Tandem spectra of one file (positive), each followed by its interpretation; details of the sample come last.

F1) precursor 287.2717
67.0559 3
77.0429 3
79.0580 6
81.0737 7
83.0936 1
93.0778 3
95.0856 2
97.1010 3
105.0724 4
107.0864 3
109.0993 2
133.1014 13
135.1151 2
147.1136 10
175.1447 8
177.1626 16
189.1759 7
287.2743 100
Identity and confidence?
Best ion formula, uncertain: C21H35+. A better scan would help confirm this. Elutes at 11.0 min.

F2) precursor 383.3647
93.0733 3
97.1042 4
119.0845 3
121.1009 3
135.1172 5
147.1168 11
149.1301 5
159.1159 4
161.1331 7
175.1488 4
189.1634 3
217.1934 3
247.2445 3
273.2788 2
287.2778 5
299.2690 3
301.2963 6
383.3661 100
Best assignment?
Composition C28H47+; not identified further. A better scan would help confirm this. Elutes at 11.1 min.

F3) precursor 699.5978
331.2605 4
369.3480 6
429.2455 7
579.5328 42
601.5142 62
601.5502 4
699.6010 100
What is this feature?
Reads as inorganic or metal-containing ion. Elutes at 11.1 min.

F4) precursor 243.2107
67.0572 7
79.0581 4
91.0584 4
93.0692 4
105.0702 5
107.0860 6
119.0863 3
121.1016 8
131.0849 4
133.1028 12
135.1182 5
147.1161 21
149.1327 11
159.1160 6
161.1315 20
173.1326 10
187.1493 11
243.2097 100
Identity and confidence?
Neutral losses: C4H8 to 187.1493. Best ion formula, uncertain: C18H27+. A better scan would help confirm this. Elutes at 11.0 min.

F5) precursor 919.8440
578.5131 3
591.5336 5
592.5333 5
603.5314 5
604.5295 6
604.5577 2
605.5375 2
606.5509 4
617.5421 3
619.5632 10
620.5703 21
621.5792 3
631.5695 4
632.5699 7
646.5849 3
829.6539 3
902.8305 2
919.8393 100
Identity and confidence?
Best ion formula, uncertain: C58H112NO6+. What was isolated is the M+1 isotope of that ion. Elutes at 10.9 min.

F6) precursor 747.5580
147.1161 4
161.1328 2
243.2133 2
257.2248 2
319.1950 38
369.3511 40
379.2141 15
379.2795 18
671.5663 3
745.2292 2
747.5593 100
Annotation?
Low-mass fragments fit 161.1328 C12H17+, 147.1161 C11H15+. No confident formula. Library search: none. Elutes at 10.7 min.

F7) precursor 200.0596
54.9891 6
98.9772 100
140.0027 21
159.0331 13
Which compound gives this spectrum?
Likely calcium adduct ion: CaC7H14NO3+. Elutes at 13.1 min.

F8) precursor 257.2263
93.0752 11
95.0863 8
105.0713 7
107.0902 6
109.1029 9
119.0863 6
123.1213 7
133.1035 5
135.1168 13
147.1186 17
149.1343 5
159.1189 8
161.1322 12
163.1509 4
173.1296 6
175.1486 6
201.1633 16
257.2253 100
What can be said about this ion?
Neutral losses: C4H8 to 201.1633. Main product ions: 201.1633 C15H21+, 161.1322 C12H17+, 135.1168 C10H15+. Composition C19H29+; not identified further. Elutes at 11.0 min.

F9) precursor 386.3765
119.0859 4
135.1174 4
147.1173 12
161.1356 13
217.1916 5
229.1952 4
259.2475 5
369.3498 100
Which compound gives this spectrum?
Neutral losses: NH3 to 369.3498. Best ion formula, uncertain: C27H48N+. This ion alone may not settle the call. Elutes at 11.0 min.

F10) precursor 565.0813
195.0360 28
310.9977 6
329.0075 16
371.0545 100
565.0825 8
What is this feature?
Tentative formulas, best first: C16H27N2O16P2+ 0.23. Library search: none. Elutes at 12.9 min.

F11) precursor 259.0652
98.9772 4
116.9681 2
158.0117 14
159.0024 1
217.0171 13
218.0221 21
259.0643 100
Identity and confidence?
Likely iron adduct ion: FeC13H17NO+. Elutes at 11.4 min.

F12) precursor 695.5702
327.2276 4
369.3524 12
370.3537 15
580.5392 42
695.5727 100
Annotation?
Best ion formula, uncertain: C47H76NaO2+. This ion alone may not settle the call. Elutes at 11.0 min.

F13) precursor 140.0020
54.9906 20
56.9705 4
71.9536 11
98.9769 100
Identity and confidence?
Reads as inorganic or metal-containing ion. Elutes at 13.1 min.

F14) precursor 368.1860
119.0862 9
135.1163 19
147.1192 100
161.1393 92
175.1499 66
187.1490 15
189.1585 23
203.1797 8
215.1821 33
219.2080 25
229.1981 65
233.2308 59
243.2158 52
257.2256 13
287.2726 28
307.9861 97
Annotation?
Best ion formula, uncertain: C22H26NO4+. A better scan would help confirm this. Much of the strong signal is not assigned to this ion. Elutes at 10.9 min.

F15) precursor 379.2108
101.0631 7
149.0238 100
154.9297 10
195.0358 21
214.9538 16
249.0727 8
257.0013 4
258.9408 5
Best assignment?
Best ion formula, uncertain: C21H31O6+. Likely class: Benzene and substituted derivatives. Elutes at 13.3 min.

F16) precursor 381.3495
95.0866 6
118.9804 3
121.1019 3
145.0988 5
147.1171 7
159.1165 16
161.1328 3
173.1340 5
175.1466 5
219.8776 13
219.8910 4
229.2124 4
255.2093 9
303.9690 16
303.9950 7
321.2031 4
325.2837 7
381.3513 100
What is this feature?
Low-mass fragments fit 159.1165 C12H15+, 147.1171 C11H15+, 121.1019 C9H13+. No confident formula. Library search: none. Elutes at 10.9 min.

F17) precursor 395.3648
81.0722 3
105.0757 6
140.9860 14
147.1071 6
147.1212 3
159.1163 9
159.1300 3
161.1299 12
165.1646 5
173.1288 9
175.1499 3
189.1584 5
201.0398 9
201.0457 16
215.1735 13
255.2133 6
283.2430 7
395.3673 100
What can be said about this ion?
Low-mass fragments fit 165.1646 C12H21+, 159.1163 C12H15+. No confident formula. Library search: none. Elutes at 10.9 min.

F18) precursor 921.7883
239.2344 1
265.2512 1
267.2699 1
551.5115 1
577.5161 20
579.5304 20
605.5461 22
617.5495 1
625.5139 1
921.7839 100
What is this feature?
Best ion formula, uncertain: C58H106NaO6+. Elutes at 10.8 min.

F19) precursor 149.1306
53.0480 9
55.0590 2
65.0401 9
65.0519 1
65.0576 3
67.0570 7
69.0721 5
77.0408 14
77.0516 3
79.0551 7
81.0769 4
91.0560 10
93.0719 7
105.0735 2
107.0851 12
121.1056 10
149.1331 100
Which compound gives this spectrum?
Neutral losses: C3H6 to 107.0851. Low-mass fragments fit 107.0851 C8H11+. No confident formula. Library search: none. Elutes at 10.9 min.

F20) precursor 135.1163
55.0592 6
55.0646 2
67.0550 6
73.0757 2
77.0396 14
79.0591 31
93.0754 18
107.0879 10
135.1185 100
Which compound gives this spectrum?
Neutral losses: C5H8 to 67.0550. Low-mass fragments fit 67.0550 C5H7+. No confident formula. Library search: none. Elutes at 10.9 min.

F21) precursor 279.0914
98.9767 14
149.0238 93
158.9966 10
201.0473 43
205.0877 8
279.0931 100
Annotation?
Composition C18H16OP+; not identified further. Elutes at 13.2 min.

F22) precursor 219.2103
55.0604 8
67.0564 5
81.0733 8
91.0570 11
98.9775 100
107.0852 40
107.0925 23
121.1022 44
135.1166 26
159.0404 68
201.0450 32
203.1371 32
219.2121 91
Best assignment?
Best ion formula, uncertain: C16H27+. A better scan would help confirm this. Much of the strong signal is not assigned to this ion. Elutes at 11.0 min.

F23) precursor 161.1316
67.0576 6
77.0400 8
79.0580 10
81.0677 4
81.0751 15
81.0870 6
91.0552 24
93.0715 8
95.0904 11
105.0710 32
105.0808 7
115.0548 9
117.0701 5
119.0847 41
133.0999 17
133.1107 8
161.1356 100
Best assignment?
Neutral losses: C2H4 to 133.0999, C3H6 to 119.0847. Low-mass fragments fit 117.0701 C9H9+. No confident formula. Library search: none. Elutes at 11.0 min.

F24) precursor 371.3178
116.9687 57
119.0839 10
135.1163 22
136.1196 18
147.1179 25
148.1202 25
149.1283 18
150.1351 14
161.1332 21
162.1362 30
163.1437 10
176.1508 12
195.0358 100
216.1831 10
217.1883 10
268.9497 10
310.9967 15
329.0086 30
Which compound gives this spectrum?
Low-mass fragments fit 161.1332 C12H17+, 149.1283 C6H17N2O2+, 135.1163 C10H15+. No confident formula. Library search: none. Elutes at 10.7 min.

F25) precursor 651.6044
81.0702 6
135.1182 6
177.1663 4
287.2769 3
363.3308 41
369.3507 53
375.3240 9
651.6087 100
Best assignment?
A weak lead: CE 18:1, C45H78O2, [M+H]+. A better scan would help confirm this. Elutes at 11.0 min.

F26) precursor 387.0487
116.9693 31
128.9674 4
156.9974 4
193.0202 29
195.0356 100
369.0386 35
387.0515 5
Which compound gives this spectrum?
Neutral losses: H2O to 369.0386. Tentative formulas, best first: C19H11F3N2O2P+ 0.47. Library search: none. Elutes at 13.1 min.

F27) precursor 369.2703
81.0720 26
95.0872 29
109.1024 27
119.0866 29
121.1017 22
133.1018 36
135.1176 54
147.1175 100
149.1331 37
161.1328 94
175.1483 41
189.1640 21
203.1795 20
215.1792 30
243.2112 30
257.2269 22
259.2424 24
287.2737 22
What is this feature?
Low-mass fragments fit 161.1328 C12H17+, 147.1175 C11H15+, 135.1176 C10H15+. No confident formula. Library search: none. Elutes at 10.7 min.

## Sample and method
Organism listed for the study: Homo sapiens/Rattus norvegicus
Method: QTOF positive mode
Study: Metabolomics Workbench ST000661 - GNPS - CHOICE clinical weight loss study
